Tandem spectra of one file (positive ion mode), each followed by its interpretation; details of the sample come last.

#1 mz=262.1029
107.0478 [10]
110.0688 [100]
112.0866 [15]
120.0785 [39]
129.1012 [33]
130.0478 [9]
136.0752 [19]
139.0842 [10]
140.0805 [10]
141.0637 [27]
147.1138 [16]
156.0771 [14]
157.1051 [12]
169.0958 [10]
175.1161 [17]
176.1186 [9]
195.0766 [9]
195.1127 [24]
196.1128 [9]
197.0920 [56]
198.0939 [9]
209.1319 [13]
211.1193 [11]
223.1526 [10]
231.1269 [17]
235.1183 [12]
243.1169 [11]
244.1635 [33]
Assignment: Ion formula probably C9H16N3O6+. This scan alone may not settle the call. Observed at 1.6 min.

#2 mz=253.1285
98.0582 [4]
110.0705 [24] <C5H8N3+>
111.0758 [2]
112.0849 [3]
120.0812 [4]
127.0866 [7]
129.0997 [11]
147.1092 [2]
152.1064 [6] <C9H14NO+>
155.0817 [4]
156.0764 [5]
167.1181 [11]
169.1326 [17] <C9H17N2O+ (loss of C2N2O2)>
175.1177 [3]
178.1315 [2]
193.0966 [2]
194.1272 [7] <C10H16N3O+ (loss of CHNO2)>
195.1115 [100] <C10H15N2O2+ (loss of CH2N2O)>
196.1133 [8]
196.1438 [2]
197.1270 [74] <C10H17N2O2+ (loss of CN2O)>
211.1126 [2]
211.1430 [2]
235.1186 [7]
237.1343 [4]
239.1479 [7]
244.1568 [2]
251.1497 [5]
Assignment: [M+H]+ of C11H16N4O3; a weak lead is Pro-His, O=C(O)C(Cc1cnc[nH]1)NC(=O)C1CCCN1 or something close to it. Likely class: Carboxylic acids and derivatives. Observed at 1.8 min.
Chance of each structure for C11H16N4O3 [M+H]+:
- Pro-His, O=C(O)C(Cc1cnc[nH]1)NC(=O)C1CCCN1 0.39
- Histidylproline, NC(Cc1c[nH]cn1)C(=O)N1CCCC1C(=O)O 0.06
- other 0.55

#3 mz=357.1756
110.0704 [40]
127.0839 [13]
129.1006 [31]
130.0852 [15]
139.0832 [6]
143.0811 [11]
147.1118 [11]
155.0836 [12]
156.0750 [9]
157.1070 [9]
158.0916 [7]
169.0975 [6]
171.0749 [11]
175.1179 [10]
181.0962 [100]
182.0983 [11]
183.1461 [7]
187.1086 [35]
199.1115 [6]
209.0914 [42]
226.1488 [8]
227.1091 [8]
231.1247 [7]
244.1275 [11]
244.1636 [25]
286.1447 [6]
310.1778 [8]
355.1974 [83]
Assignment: By mass alone: 156.0750 C6H10N3O2+, 155.0836 C12H11+. Observed at 1.6 min.

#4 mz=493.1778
110.0704 [3]
130.0504 [5]
140.0705 [12]
148.0589 [16] <C5H10NO4+>
158.0770 [4]
159.0712 [7]
168.0656 [9]
181.0587 [4] <C8H9N2O3+>
185.0544 [11] <C7H9N2O4+>
185.0898 [20] <C8H13N2O3+>
186.0840 [3]
187.0712 [4]
189.0824 [8]
199.0704 [9] <C8H11N2O4+>
203.0651 [10] <C7H11N2O5+>
203.1020 [100] <C8H15N2O4+>
204.1050 [10]
213.0895 [3]
217.0830 [11] <C13H13O3+>
227.0662 [8]
228.0502 [6]
231.0960 [30] <C9H15N2O5+>
235.1207 [5] <C16H15N2+>
245.0762 [14] <C9H13N2O6+>
263.0866 [33] <C9H15N2O7+>
310.1075 [4]
328.1107 [3]
346.1249 [11]
Assignment: Ion C18H29N4O12+, likely [M+H]+ of C18H28N4O12; structure open. Likely class: Polypeptides. Observed at 1.4 min.
Chance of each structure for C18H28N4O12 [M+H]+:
- CC(O)C(N)C(=O)NC(CCC(=O)O)C(=O)NC(CC(=O)O)C(=O)NC(CCC(=O)O)C(=O)O (in silico) 0.12
- other 0.88

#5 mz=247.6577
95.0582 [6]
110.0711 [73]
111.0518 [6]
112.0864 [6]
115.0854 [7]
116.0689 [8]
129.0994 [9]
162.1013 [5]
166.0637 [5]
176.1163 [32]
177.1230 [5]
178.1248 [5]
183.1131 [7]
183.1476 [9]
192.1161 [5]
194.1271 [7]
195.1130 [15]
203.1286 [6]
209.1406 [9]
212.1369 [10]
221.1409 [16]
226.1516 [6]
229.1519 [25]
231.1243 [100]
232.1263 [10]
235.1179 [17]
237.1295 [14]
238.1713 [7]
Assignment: No confident match or formula. Observed at 1.4 min.

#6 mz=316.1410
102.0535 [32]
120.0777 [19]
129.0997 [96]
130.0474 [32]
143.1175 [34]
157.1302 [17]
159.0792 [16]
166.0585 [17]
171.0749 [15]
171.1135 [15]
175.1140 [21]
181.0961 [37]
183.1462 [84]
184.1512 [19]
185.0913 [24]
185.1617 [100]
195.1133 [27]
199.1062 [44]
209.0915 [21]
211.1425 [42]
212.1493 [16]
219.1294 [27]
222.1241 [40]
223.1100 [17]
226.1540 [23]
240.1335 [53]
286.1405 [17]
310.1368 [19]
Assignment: By mass alone: 143.1175 C7H15N2O+, 102.0535 C4H8NO2+. Observed at 1.9 min.

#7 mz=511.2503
127.0851 [100] <C6H11N2O+>
128.0879 [9]
139.0852 [3]
143.0799 [5] <C6H11N2O2+>
155.0804 [93] <C7H11N2O2+>
156.0829 [7]
167.0797 [3]
171.0751 [14] <C7H11N2O3+>
187.1066 [96] <C8H15N2O3+>
188.1100 [8]
211.1072 [6]
222.1216 [3]
228.0960 [10] <C9H14N3O4+>
240.1363 [3]
244.1277 [23] <C10H18N3O4+>
250.1175 [14] <C12H16N3O3+>
268.1285 [25]
286.1374 [3]
297.1568 [4]
325.1501 [18] <C19H21N2O3+>
326.1520 [3]
357.1764 [50]
358.1789 [8]
422.2036 [5]
454.2300 [31]
455.2308 [7]
493.2431 [5]
511.2524 [32] <C22H35N6O8+ (precursor)>
Assignment: [M+H]+ of C22H34N6O8; a weak lead is CC(NC(=O)C1CCCN1C(=O)CNC(=O)C1CC(O)CN1C(=O)C1CCCN1C(=O)CN)C(=O)O or something close to it. Likely class: Polypeptides. Observed at 1.8 min.
Chance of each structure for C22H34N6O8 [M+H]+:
- CC(NC(=O)C1CCCN1C(=O)CNC(=O)C1CC(O)CN1C(=O)C1CCCN1C(=O)CN)C(=O)O 0.57
- other 0.43

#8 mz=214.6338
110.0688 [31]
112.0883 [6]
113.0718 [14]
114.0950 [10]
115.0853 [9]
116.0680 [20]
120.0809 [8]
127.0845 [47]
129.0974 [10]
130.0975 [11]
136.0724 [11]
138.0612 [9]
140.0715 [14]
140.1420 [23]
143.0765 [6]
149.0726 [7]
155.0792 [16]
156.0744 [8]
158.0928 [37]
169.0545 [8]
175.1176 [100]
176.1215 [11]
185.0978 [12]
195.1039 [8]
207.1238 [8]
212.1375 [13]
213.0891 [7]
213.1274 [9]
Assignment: No confident match or formula. Observed at 1.6 min.

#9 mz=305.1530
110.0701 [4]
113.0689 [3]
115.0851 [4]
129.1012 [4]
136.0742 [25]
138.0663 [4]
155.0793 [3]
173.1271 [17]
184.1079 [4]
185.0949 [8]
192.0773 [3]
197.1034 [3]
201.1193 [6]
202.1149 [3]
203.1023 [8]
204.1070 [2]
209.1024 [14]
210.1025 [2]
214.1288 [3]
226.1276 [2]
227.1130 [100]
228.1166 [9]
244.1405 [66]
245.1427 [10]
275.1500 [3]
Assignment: Ranked ion formulas (unconfirmed): C13H25N2O4S+ (76% of fragment height). Observed at 1.8 min.

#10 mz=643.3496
101.0696 [6] <C4H9N2O+>
110.0684 [5]
155.0821 [13]
157.0983 [5]
158.0917 [9] <C6H12N3O2+>
171.0757 [9] <C7H11N2O3+>
175.1163 [12]
188.0994 [7]
226.1195 [5]
231.1221 [8]
244.1267 [9] <C10H18N3O4+>
258.1069 [5]
270.1393 [5]
271.1400 [8]
299.1377 [11]
373.1364 [10]
390.1620 [25] <C19H24N3O6+>
391.1658 [7]
456.2202 [28]
470.1914 [11] <C16H26N10O7+•>
471.1946 [5]
473.2458 [11]
486.2211 [8]
487.2150 [58]
488.2145 [12] <C17H30N9O8+>
544.2419 [9] <C20H34N9O9+ (loss of C6H13N)>
545.2286 [5]
643.3506 [100] <C26H47N10O9+ (precursor)>
Assignment: Ion formula probably C26H47N10O9+. Observed at 2.0 min.

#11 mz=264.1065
98.0599 [6] <C5H8NO+>
100.0386 [9] <C4H6NO2+>
102.0548 [8] <C4H8NO2+>
110.0705 [17]
114.0538 [6] <C5H8NO2+>
120.0741 [5]
130.0482 [11] <C5H8NO3+>
136.0395 [12]
140.0685 [6] <C7H10NO2+>
147.9837 [5]
148.0698 [9]
150.0557 [11]
152.0441 [6]
156.0783 [7]
164.0326 [6] <C8H6NO3+>
168.0638 [29] <C8H10NO3+ (loss of C2H8O4)>
181.0624 [7]
185.0577 [13]
186.0760 [6]
197.9878 [5]
198.0933 [6]
199.1146 [5]
204.0520 [10]
204.0860 [100] <C8H14NO5+ (loss of C2H4O2)>
205.0863 [11]
222.0960 [16] <C8H16NO6+ (loss of C2H2O)>
244.1647 [13]
246.0905 [6]
Assignment: Ion C10H18NO7+, likely [M+H]+ of C10H17NO7; structure open. Observed at 1.4 min.

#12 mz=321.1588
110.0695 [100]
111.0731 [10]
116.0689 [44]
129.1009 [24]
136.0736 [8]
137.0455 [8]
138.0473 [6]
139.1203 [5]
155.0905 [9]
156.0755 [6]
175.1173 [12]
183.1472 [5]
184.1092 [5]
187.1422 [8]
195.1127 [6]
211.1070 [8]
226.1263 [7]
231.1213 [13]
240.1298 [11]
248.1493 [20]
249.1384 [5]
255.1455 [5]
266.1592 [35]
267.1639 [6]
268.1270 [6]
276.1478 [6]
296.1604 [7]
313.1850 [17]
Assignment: By mass alone: 155.0905 C6H11N4O+, 116.0689 C5H10NO2+, 110.0695 C5H8N3+. Commonly read as 110.0695 (histidine immonium), though other structures fit. Observed at 1.6 min.

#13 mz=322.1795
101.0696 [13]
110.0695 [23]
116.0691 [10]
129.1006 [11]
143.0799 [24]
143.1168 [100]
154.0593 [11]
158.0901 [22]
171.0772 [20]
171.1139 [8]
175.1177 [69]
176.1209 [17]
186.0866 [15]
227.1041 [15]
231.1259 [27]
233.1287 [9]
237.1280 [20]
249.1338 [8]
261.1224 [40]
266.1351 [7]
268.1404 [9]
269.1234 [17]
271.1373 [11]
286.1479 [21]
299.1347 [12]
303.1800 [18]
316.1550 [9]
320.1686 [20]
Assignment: By mass alone: 143.0799 C6H11N2O2+, 116.0691 C5H10NO2+, 110.0695 C5H8N3+, 101.0696 C4H9N2O+. Commonly read as 110.0695 (histidine immonium), though other structures fit. Observed at 1.9 min.

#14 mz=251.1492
95.0587 [3]
98.0593 [3]
110.0698 [82] <C5H8N3+>
111.0724 [4]
125.0690 [10] <C6H9N2O+>
166.0605 [9] <C7H8N3O2+ (loss of C5H11N)>
167.1168 [21] <C9H15N2O+ (loss of C3H4N2O)>
178.1326 [36] <C10H16N3+ (loss of C2H3NO2)>
179.1358 [5]
190.1321 [4]
194.1263 [5] <C10H16N3O+ (loss of C2H3NO)>
195.1118 [100] <C10H15N2O2+ (loss of C2H4N2)>
206.1296 [2]
223.1549 [10]
233.1392 [3]
234.1210 [5] <C12H16N3O2+ (loss of NH3)>
235.1246 [2]
251.1495 [30] <C12H19N4O2+ (precursor)>
Assignment: Ion C12H19N4O2+, likely [M+H]+ of C12H18N4O2; structure open. Likely class: Carboxylic acids and derivatives. Observed at 1.7 min.
Chance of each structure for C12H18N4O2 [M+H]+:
- Cyclo(histidyl-leucyl), CC(C)CC1NC(=O)C(Cc2cnc[nH]2)NC1=O 0.37
- other 0.63

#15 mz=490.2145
110.0679 [5]
127.0863 [4]
129.0651 [4] <C5H9N2O2+>
129.1013 [10] <C6H13N2O+>
141.1003 [7] <C7H13N2O+>
145.0971 [4]
147.0748 [4]
155.0829 [7]
159.0758 [3]
169.0980 [8]
171.0753 [17] <C7H11N2O3+>
173.0564 [5]
173.0900 [4] <C7H13N2O3+>
175.1162 [5]
185.0966 [4]
189.0850 [29] <C7H13N2O4+>
190.0886 [4]
203.1016 [100] <C8H15N2O4+>
204.1041 [10]
217.0807 [54] <C8H13N2O5+>
218.0865 [6]
225.1730 [4]
242.1153 [4] <C15H16NO2+>
244.1267 [8] <C10H18N3O4+>
270.1102 [4]
274.1381 [8] <C11H20N3O5+>
288.1196 [4] <C16H18NO4+>
303.1417 [4] <C14H23O7+>
Assignment: Ion formula probably C19H32N5O10+. Observed at 1.6 min.

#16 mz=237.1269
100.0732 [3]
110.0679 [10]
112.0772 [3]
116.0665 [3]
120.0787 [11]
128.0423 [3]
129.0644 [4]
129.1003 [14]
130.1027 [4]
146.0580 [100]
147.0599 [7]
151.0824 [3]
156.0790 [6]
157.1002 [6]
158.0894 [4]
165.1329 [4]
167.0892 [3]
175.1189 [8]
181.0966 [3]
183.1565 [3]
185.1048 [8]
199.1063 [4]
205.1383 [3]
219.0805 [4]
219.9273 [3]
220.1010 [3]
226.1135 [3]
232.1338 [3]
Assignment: By mass alone: 157.1002 C12H13+. Observed at 2.0 min.

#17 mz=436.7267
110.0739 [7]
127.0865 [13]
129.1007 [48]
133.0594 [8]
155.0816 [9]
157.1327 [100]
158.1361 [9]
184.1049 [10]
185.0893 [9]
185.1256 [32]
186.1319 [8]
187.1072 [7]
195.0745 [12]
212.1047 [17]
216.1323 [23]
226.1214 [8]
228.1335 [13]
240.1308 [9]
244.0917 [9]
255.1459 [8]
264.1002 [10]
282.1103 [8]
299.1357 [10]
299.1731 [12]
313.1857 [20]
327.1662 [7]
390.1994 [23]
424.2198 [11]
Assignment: By mass alone: 157.1327 C8H17N2O+, 127.0865 C6H11N2O+. Observed at 1.8 min.

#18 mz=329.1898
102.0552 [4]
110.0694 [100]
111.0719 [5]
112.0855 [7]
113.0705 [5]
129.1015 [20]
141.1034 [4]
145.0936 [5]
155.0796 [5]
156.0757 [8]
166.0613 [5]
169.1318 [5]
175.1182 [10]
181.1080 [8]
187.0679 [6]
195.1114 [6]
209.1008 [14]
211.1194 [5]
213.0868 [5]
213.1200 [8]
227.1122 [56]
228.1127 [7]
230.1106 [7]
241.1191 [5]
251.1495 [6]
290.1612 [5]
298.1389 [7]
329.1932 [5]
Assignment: By mass alone: 129.1015 C6H13N2O+, 112.0855 C5H10N3+. Observed at 1.6 min.

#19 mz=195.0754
98.0527 [7]
101.0937 [4]
107.0477 [13] <C7H7O+ (loss of C2H4N2O2)>
109.0730 [5]
110.0713 [10]
112.0831 [8]
115.0516 [8]
120.0779 [9]
124.1122 [14]
125.0696 [100] <C6H9N2O+ (loss of C3H2O2)>
126.0727 [15]
127.0869 [5]
130.0660 [7]
132.0768 [6]
135.0440 [21]
136.0712 [5]
141.0659 [8]
142.0658 [9]
149.1044 [9]
153.0659 [13]
154.0739 [33]
169.1299 [9]
170.0565 [10]
179.1152 [7]
180.0985 [6]
185.1172 [5]
190.0937 [5]
195.0742 [6] <C9H11N2O3+ (precursor)>
Assignment: Ion C9H11N2O3+, likely [M+H]+ of C9H10N2O3; structure open. This scan alone may not settle the call. Observed at 1.9 min.

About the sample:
Sample origin: Cutibacterium acnes and Staphylococcus aureus
Mass spectrometer: maXis
Preparation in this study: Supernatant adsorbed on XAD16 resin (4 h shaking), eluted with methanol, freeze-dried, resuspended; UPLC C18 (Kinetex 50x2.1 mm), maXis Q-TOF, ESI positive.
Sample metadata: strain: KPA171202 and JE2; medium: BHI liquid medium; treatment: coculture; setting: anaerobic culture; material: culture supernatant XAD16 extract; method: C18 reversed phase, ESI positive, maXis Q-TOF
Title: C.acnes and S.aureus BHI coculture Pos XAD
